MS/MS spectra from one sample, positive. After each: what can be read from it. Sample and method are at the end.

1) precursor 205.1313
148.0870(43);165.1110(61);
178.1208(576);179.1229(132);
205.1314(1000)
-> Precursor loses HCN to 178.1208. Ion formula C10H18N2NaO+; adduct and structure open. This scan alone may not settle the call. Estimated probability 0.93. Observed at 4.0 min.

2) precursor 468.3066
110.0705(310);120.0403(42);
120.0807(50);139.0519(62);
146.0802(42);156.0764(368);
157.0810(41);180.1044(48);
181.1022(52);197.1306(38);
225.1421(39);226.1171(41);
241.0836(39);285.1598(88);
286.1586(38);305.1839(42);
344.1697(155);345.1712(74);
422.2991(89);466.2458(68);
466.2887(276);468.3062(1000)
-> Precursor loses CH2O2 to 422.2991. Tentative composition C24H42N3O6+. Estimated probability 0.55. Observed at 4.1 min.

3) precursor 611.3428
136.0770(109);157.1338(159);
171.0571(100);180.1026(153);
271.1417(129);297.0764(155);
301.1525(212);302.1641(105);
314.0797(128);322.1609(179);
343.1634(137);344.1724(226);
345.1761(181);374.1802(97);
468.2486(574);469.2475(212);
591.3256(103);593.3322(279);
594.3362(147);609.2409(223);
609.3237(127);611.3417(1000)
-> Precursor loses H2O to 593.3322. Likely formula C33H46N4O7 ([M+H]+, ion C33H47N4O7+). Class: Tetrapyrroles and derivatives. This scan alone may not settle the call. Estimated probability 0.90. Observed at 4.2 min.

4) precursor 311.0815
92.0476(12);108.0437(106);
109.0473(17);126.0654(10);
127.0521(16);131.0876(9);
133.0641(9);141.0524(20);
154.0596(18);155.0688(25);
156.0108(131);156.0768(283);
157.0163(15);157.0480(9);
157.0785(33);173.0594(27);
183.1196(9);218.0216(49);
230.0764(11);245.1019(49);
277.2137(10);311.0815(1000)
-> [M+H]+ of C12H14N4O4S, probably Sulfadimethoxine, COc1cc(NS(=O)(=O)c2ccc(N)cc2)nc(OC)n1. Class: Benzene and substituted derivatives. Estimated probability 0.77. Observed at 4.3 min.
Possible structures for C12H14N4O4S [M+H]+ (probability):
  77% Sulfadimethoxine, COc1cc(NS(=O)(=O)c2ccc(N)cc2)nc(OC)n1
  9% sulphamoprine, COc1cc(OC)nc(NS(=O)(=O)c2ccc(N)cc2)n1
  5% Sulfadoxine, COc1ncnc(NS(=O)(=O)c2ccc(N)cc2)c1OC
  9% not listed

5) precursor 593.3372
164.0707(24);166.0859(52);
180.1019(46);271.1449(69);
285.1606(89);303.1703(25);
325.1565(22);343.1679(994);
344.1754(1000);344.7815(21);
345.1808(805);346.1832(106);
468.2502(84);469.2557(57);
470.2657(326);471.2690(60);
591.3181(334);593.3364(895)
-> Likely formula C33H44N4O6 ([M+H]+, ion C33H45N4O6+). Class: Tetrapyrroles and derivatives. Estimated probability 0.87. Observed at 4.3 min.
Possible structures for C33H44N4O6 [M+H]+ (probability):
  12% CCC1=C(C)C(=O)NC1CC1=NC(=Cc2[nH]c(CC3NC(=O)C(CC)C3C)c(C)c2CCC(=O)O)C(CCC(=O)O)=C1C (in silico)
  4% CCC=C(C)C(Cc1[nH]c(C=C2N=C(CC3NC(=O)C(C)=C3CC)C(C)=C2CCC(=O)O)c(CCC(=O)O)c1C)NC=O
  84% not listed

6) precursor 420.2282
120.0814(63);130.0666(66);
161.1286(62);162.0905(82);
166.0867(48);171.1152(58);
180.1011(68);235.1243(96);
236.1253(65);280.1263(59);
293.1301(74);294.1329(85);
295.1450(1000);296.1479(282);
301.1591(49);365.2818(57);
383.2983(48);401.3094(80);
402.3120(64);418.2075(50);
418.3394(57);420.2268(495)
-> Likely formula C25H29N3O3 ([M+H]+, ion C25H30N3O3+). Estimated probability 0.81. Observed at 4.3 min.

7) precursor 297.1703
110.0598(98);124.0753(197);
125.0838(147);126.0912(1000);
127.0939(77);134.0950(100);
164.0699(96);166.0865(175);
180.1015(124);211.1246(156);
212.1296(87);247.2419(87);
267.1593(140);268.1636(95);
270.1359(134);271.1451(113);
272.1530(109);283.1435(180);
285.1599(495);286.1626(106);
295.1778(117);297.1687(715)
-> Precursor loses CH2O to 267.1593. Tentative composition C16H25O5+. The call may need more than this one scan. Some main peaks are unassigned, so the spectrum may be mixed. Observed at 4.3 min.

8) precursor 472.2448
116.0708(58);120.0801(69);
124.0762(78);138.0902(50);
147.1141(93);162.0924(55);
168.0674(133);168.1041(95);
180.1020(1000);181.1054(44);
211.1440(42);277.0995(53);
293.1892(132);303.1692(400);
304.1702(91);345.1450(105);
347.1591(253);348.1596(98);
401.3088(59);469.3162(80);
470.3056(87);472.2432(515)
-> Small ions: 124.0762 C7H10NO+, 120.0801 C8H10N+, 116.0708 C5H10NO2+. Observed at 4.3 min.

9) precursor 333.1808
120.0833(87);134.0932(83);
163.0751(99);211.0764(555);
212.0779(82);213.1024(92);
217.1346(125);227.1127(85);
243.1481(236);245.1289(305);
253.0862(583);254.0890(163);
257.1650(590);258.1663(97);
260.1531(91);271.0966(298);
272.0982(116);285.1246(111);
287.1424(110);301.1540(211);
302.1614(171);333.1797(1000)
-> Precursor loses CH4O to 301.1540. Likely formula C18H24N2O4 ([M+H]+, ion C18H25N2O4+). Observed at 4.4 min.

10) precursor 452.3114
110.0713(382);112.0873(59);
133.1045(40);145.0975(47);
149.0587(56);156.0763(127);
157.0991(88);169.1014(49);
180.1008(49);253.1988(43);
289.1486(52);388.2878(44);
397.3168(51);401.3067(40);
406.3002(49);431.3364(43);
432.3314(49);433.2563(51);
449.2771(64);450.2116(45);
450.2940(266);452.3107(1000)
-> Tentative composition C24H42N3O5+. Observed at 4.4 min.

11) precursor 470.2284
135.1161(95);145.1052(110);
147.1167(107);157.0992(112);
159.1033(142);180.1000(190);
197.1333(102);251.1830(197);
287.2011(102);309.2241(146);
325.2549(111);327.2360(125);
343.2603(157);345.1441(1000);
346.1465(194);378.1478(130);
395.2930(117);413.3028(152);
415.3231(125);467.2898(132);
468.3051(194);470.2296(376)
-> Small ions: 147.1167 C11H15+, 135.1161 C10H15+. Observed at 4.4 min.

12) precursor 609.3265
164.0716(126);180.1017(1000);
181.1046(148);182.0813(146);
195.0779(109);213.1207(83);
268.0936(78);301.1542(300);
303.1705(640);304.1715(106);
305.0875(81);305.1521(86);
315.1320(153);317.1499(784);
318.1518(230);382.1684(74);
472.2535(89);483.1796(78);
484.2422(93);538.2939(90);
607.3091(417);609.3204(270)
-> Likely formula C33H44N4O7 ([M+H]+, ion C33H45N4O7+). Class: Tetrapyrroles and derivatives. This scan alone may not settle the call. Estimated probability 0.80. Observed at 4.5 min.
Possible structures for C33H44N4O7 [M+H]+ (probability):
  22% CCC1=C(C)C(Cc2[nH]c(Cc3[nH]c(CC4NC(=O)C(C)=C4CCO)c(C)c3CCC(=O)O)c(CCC(=O)O)c2C)NC1=O
  3% CC=C1C(=O)NC(Cc2[nH]c(Cc3[nH]c(=CC4NC(=O)C(C)C4CC)c(=CO)c3CCC(=O)O)c(CCC(=O)O)c2C)C1C
  3% CCC1C(=O)NC(Cc2[nH]c(Cc3[nH]c(C=C4NC(=O)C(C)C4CC)c(C)c3CCC(=O)O)c(CCC(=O)O)c2C)C1=CO
  72% not listed

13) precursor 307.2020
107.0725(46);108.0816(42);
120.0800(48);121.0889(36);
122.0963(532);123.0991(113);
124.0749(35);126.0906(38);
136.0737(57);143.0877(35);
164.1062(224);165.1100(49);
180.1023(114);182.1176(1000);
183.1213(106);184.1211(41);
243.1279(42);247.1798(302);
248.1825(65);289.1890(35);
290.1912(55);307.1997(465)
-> Precursor loses C2H4O2 to 247.1798. Likely formula C17H26N2O3 ([M+H]+, ion C17H27N2O3+). This scan alone may not settle the call. Estimated probability 0.74. Observed at 4.6 min.

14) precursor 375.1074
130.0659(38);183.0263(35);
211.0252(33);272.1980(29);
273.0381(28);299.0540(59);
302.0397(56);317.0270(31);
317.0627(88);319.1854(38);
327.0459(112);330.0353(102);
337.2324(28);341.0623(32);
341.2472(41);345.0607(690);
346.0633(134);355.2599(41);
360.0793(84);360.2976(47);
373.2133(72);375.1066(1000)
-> Likely formula C19H18O8 ([M+H]+, ion C19H19O8+). Class: Flavonoids. Estimated probability 0.83. Observed at 4.6 min.

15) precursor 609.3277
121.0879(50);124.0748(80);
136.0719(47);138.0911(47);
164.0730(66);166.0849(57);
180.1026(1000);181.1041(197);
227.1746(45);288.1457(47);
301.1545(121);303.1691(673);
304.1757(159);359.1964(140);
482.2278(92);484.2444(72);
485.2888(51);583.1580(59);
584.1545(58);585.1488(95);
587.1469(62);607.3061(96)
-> Likely formula C33H44N4O7 ([M+H]+, ion C33H45N4O7+). Class: Tetrapyrroles and derivatives. Estimated probability 0.82. Observed at 4.6 min.
Possible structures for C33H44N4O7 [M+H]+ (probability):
  30% CCC1=C(C)C(Cc2[nH]c(Cc3[nH]c(CC4NC(=O)C(C)=C4CCO)c(C)c3CCC(=O)O)c(CCC(=O)O)c2C)NC1=O
  4% CC=C1C(=O)NC(Cc2[nH]c(Cc3[nH]c(=CC4NC(=O)C(C)C4CC)c(=CO)c3CCC(=O)O)c(CCC(=O)O)c2C)C1C
  4% CCC1C(=O)NC(Cc2[nH]c(Cc3[nH]c(C=C4NC(=O)C(C)C4CC)c(C)c3CCC(=O)O)c(CCC(=O)O)c2C)C1=CO
  62% not listed

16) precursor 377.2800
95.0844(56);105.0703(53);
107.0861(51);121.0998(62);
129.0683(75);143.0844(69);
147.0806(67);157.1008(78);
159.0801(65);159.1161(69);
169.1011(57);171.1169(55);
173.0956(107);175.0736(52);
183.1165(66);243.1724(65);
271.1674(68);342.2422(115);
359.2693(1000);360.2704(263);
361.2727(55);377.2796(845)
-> Precursor loses H2O to 359.2693, H2O + NH3 to 342.2422. Likely formula C22H36N2O3 ([M+H]+, ion C22H37N2O3+). Estimated probability 0.76. Observed at 4.7 min.
Possible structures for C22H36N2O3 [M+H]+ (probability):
  15% CC(=NO)C1CCC2C3CCC4CC(=NO)CCC4(C)C3C(C)(O)CC12C
  85% not listed

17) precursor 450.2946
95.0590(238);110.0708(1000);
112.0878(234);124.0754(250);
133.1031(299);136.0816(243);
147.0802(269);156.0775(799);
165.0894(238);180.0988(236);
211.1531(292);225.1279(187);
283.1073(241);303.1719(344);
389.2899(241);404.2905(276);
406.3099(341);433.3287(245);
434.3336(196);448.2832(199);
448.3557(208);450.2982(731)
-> Precursor loses CH2O2 to 404.2905. Small ions: 110.0708 C5H8N3+. Formula candidates: C24H40N3O5+ (score 0.08, explains 55%). Observed at 4.7 min.

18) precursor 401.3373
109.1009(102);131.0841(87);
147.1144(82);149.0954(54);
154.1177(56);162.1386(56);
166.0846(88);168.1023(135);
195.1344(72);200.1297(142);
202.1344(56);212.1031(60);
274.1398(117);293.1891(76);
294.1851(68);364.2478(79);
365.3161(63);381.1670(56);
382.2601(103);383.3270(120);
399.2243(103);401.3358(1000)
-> Precursor loses H2O to 383.3270, 2 H2O to 365.3161. Tentative composition C22H45N2O4+. Possibly formed in the source. Observed at 4.7 min.

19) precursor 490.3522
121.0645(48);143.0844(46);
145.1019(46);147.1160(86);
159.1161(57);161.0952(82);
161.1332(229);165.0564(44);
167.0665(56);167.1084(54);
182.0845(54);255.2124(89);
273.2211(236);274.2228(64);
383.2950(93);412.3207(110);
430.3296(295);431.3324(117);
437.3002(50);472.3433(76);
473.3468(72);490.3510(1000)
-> Precursor loses H2O to 472.3433, C2H4O2 to 430.3296. Likely formula C29H47NO5 ([M+H]+, ion C29H48NO5+). Class: Steroids and steroid derivatives. Estimated probability 0.88. Observed at 4.7 min.
Possible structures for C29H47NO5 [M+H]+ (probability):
  15% CC(=O)OC1CC(CO)CNC12OC1CC3C4CCC5CC(O)CCC5(C)C4CCC3(C)C1C2C (in silico)
  3% CC(=O)OC1CCC2(C)C(CCC3C2CCC2(C)C3CC3OC4(NCC(CO)CC4O)C(C)C32)C1 (in silico)
  82% not listed

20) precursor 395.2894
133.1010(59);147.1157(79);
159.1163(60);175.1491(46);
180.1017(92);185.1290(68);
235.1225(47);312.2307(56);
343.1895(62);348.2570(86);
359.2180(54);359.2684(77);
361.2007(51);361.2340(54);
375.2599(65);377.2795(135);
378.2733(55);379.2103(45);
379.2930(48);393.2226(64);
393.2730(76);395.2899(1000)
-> Precursor loses H2O to 377.2795, 2 H2O to 359.2684. Tentative composition C22H39N2O4+. Observed at 4.7 min.

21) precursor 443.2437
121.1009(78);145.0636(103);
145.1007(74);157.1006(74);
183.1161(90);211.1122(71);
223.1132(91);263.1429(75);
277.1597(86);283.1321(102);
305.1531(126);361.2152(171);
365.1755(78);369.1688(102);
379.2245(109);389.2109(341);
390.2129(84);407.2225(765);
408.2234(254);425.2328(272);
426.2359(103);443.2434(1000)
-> Precursor loses H2O to 425.2328, 2 H2O to 407.2225, 3 H2O to 389.2109. Likely formula C26H34O6 ([M+H]+, ion C26H35O6+). Estimated probability 0.81. Observed at 4.8 min.

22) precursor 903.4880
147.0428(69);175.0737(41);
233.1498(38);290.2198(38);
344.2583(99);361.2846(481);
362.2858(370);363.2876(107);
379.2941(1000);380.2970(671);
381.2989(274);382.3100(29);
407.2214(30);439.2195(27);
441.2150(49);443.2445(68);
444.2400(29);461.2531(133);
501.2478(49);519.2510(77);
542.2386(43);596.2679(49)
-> Tentative composition C45H73O18+. What was isolated is the M+2 isotope of that ion. Observed at 4.9 min.

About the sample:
Source: Homo sapiens
Acquired on: maXis
Study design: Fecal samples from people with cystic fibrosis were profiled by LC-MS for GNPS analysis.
This injection: material: feces; clinical group: cystic fibrosis
Data set: CF Fecal study
